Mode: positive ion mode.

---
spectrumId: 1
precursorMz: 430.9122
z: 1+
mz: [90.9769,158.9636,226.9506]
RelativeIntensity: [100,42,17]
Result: Reads as inorganic or metal-containing ion. Estimated probability 0.80. RT = 1.3 min

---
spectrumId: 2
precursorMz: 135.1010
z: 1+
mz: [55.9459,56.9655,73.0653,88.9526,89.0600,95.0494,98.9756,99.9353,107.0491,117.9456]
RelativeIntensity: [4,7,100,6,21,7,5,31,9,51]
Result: [M+H]+ of C6H14O3, probably 2-(2-Ethoxyethoxy)ethanol, CCOCCOCCO. Estimated probability 0.79. RT = 1.3 min.
Peak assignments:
73.0653 C4H9O+ (piece *CCOCC)
89.0600 C4H9O2+
Candidates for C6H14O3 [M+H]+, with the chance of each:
2-(2-Ethoxyethoxy)ethanol, CCOCCOCCO, p=0.79
none of these, p=0.21

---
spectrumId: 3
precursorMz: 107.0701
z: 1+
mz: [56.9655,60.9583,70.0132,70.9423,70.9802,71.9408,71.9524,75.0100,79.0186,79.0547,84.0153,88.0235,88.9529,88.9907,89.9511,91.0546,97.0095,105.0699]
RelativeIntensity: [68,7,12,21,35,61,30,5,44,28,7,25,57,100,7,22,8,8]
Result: Ion formula probably C4H11O3+. Another ion of the same compound would help confirm this. Much of the strong signal is not assigned to this ion. RT = 1.3 min

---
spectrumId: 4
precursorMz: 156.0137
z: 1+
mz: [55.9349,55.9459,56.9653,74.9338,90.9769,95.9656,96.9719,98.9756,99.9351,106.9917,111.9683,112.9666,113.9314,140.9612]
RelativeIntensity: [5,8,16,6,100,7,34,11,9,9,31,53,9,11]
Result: Reads as inorganic or metal-containing ion. A better scan would help confirm this. Estimated probability 0.76. RT = 1.3 min

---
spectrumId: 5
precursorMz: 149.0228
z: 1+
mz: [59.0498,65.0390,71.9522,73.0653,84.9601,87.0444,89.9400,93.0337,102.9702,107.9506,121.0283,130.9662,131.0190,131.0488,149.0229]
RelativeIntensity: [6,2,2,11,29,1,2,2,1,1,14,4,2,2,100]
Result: The ion is C8H5O3+. RT = 1.3 min

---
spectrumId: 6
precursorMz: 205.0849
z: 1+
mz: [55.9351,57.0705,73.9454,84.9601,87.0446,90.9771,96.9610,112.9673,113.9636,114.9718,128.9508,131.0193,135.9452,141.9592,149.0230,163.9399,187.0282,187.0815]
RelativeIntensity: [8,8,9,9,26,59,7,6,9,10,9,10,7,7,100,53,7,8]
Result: Tentatively Monobutyl phthalate, CCCCOC(=O)c1ccccc1C(=O)O or a related isomer (C12H14O4, [M+H-H2O]+). Class: Benzene and substituted derivatives. Estimated probability 0.64. RT = 1.4 min.
Peak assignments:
57.0705 C4H9+
87.0446 C4H7O2+
149.0230 C8H5O3+
Candidates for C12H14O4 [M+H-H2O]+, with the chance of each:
Monobutyl phthalate, CCCCOC(=O)c1ccccc1C(=O)O, p=0.29
none of these, p=0.71

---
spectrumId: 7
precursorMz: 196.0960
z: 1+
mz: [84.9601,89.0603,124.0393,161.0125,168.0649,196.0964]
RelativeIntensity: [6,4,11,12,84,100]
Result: Ion C10H14NO3+, likely [M]+ of C10H14NO3; structure open. Estimated probability 0.86. RT = 1.4 min.
Peak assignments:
89.0603 C4H9O2+
124.0393 C6H6NO2+
168.0649 C8H10NO3+
196.0964 C10H14NO3+ (precursor)
Candidates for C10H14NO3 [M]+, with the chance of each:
CCOC(=O)c1ccc[n+](CCO)c1 (in silico), p=0.13
CCOC(=O)c1cc[n+](CCO)cc1 (in silico), p=0.07
none of these, p=0.80

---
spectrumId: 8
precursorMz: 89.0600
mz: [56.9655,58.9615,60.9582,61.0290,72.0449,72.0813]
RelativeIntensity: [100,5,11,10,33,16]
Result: The ion is C4H9O2+. A better scan would help confirm this. Much of the strong signal is not assigned to this ion. RT = 1.4 min

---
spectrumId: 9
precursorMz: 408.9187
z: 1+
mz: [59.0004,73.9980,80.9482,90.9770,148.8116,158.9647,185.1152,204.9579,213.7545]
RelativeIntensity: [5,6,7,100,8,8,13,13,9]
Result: Reads as inorganic or metal-containing ion. Estimated probability 0.80. RT = 1.4 min

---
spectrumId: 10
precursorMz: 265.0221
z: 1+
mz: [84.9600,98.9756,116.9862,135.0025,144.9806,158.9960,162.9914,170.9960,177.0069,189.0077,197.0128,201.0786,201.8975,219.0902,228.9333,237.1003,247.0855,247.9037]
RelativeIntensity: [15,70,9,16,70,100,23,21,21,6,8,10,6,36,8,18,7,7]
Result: Likely calcium adduct ion: CaC7H13O8+. Estimated probability 0.68. RT = 1.4 min

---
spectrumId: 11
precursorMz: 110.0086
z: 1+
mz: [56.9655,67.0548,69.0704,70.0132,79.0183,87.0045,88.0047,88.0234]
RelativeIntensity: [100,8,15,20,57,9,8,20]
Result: Unknown. RT = 1.4 min

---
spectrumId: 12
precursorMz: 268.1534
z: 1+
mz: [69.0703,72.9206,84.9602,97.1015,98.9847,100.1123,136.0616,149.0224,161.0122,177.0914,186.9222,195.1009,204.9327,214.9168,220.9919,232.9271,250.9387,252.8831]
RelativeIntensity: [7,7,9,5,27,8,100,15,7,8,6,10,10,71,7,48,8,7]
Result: Fragments with one fitting formula: 100.1123 C6H14N+, 69.0703 C5H9+. RT = 1.4 min

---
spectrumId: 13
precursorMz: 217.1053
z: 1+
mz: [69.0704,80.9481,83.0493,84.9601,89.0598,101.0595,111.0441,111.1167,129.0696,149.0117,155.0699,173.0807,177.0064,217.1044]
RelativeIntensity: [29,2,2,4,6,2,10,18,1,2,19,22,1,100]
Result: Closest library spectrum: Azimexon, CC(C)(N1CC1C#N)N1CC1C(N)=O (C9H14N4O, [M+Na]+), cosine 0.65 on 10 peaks; too weak to name it. Formula candidates: C10H17O5+, score 0.71; C9H14N4NaO+, score 0.27. The first would be C10H16O5 as [M+H]+. Assuming C10H17O5+: main product ions: 173.0807 C8H13O4+, 155.0699 C8H11O3+, 111.1167 C8H15+, 111.0441 C6H7O2+, 101.0595 C5H9O2+, 89.0598 C4H9O2+, 83.0493 C5H7O+, 69.0704 C5H9+. RT = 1.4 min

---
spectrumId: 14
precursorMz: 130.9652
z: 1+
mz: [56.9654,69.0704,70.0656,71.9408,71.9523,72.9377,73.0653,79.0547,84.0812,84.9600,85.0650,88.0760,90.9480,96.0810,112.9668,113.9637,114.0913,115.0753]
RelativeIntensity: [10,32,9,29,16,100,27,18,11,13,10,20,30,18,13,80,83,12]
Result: Likely iron adduct ion: FeC2H5NO2+. A better scan would help confirm this. Estimated probability 0.86. RT = 1.4 min

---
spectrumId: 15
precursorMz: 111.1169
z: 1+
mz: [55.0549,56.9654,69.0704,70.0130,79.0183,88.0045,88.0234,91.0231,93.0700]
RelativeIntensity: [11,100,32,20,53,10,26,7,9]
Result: Ion formula probably C8H15+. A better scan would help confirm this. Much of the strong signal is not assigned to this ion. RT = 1.5 min

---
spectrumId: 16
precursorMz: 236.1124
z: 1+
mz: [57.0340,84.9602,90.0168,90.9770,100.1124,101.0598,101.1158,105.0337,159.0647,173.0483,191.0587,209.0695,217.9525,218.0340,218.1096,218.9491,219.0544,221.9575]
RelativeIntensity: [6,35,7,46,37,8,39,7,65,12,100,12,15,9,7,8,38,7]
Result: The ion is C9H18NO6+. A better scan would help confirm this. Much of the strong signal is not assigned to this ion. RT = 1.5 min

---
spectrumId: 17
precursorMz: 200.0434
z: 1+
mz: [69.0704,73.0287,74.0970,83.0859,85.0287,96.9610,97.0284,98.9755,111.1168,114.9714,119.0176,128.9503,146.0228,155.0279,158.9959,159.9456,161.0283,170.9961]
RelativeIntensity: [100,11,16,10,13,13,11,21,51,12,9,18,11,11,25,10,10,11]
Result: Unknown. RT = 1.5 min

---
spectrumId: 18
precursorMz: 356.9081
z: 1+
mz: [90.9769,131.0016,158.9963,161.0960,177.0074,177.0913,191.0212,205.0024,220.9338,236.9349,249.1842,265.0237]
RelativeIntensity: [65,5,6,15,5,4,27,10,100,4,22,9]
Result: Reads as inorganic or metal-containing ion. Estimated probability 0.80. RT = 1.5 min

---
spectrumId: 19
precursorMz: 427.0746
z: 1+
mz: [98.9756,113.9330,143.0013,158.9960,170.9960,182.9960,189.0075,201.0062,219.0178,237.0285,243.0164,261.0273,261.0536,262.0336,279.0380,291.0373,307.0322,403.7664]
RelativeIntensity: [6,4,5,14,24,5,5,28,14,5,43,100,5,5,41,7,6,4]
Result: Reads as metal adduct ion. Estimated probability 0.58. RT = 1.5 min

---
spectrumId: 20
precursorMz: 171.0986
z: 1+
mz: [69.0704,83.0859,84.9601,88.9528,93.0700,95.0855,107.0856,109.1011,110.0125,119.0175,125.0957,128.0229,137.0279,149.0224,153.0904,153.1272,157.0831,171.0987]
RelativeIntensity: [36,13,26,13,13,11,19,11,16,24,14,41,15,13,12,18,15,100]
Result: Ion formula probably C7H16NaO3+. Another ion of the same compound would help confirm this. RT = 1.5 min

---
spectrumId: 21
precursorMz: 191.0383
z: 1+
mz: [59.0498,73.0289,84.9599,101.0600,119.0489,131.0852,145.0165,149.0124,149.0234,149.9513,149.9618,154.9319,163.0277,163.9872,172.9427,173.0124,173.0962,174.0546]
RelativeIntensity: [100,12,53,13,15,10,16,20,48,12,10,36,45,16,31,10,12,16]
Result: Likely calcium adduct ion: CaC6H14NOCl+. Estimated probability 0.64. RT = 1.5 min

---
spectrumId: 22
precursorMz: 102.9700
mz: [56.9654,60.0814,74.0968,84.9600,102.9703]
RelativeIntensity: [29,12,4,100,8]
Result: Neutral losses: H2O to 84.9600, CH2O2 to 56.9654. RT = 1.5 min

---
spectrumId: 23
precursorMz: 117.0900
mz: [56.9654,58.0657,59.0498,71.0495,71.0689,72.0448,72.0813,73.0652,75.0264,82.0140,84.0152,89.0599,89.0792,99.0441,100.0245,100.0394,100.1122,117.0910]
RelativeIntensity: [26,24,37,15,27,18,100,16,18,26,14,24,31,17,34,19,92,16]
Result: Ion formula probably C6H13O2+. Much of the strong signal is not assigned to this ion. RT = 1.5 min

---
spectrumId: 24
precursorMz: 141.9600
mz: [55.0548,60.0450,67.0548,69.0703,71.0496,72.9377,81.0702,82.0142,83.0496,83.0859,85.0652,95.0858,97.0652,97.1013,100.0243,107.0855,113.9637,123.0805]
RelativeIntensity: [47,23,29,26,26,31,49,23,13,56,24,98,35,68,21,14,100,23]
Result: No annotation. RT = 1.5 min

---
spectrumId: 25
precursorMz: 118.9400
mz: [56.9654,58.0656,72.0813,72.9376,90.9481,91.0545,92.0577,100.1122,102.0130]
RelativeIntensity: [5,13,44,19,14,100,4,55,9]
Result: Not annotated. RT = 1.5 min

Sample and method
Organisms in the study include: Bacteria, Fungi
Acquired on: Q Exactive Plus
Material: building material coupon swab
Setting: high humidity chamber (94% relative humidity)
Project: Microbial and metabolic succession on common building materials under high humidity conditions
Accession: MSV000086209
